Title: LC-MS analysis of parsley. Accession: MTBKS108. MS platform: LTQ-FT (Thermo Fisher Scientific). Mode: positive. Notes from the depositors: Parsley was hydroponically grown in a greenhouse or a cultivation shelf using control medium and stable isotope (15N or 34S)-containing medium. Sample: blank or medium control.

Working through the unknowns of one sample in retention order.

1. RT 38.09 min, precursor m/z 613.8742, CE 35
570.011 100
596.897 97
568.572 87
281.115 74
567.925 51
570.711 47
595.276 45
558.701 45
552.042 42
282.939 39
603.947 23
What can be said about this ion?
Reads as inorganic or metal-containing ion.

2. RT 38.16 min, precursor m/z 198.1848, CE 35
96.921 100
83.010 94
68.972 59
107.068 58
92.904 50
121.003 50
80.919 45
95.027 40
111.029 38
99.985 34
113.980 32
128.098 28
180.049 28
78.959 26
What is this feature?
Best ion formula, uncertain: C12H24NO+. Much of the strong signal is not assigned to this ion.

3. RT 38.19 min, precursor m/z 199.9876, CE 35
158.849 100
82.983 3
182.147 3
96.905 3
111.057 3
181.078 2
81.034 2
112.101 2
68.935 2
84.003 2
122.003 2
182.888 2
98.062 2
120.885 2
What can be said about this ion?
Reads as inorganic or metal-containing ion. This scan alone may not settle the call. The spectrum may be mixed.
